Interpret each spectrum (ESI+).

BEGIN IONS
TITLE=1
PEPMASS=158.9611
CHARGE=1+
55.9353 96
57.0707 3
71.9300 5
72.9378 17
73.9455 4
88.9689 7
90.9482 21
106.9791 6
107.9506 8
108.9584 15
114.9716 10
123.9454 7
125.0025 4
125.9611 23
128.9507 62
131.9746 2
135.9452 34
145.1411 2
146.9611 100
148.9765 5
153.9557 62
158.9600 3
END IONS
Reads as inorganic or metal-containing ion. RT = 878 s

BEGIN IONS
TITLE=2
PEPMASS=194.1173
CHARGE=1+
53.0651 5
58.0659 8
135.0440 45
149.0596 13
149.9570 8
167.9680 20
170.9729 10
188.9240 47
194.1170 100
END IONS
Composition C11H16NO2+; not identified further. RT = 880 s

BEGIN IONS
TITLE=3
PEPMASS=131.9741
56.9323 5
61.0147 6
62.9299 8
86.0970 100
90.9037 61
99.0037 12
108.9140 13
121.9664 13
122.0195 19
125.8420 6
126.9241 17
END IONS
Reads as inorganic or metal-containing ion. A better scan would help confirm this. RT = 882 s

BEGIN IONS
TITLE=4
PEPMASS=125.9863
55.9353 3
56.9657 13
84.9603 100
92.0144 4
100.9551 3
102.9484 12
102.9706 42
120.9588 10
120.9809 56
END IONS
Reads as inorganic or metal-containing ion. RT = 887 s

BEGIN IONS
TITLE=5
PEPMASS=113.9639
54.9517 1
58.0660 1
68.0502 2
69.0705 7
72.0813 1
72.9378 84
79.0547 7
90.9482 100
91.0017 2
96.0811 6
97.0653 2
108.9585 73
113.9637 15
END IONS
Probably not a sample metabolite as such: iron adduct ion, FeC2H4NO+. RT = 888 s

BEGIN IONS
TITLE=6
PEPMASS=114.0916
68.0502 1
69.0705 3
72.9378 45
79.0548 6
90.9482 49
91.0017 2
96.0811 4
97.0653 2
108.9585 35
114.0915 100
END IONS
Tentative composition C6H12NO+. Much of the strong signal is not assigned to this ion. RT = 888 s

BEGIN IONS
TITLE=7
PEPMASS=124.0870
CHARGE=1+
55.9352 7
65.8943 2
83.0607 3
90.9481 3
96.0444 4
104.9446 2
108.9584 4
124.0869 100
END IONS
Tentative composition C6H10N3+. A better scan would help confirm this. RT = 890 s

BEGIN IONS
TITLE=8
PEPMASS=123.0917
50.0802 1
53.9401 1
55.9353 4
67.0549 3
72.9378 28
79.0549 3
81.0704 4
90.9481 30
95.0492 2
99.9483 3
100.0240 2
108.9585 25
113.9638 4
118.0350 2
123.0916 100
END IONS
Tentative composition C7H11N2+. This spectrum alone may not be enough to confirm it. RT = 890 s

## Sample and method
Mass spectrometer: Q Exactive
Sample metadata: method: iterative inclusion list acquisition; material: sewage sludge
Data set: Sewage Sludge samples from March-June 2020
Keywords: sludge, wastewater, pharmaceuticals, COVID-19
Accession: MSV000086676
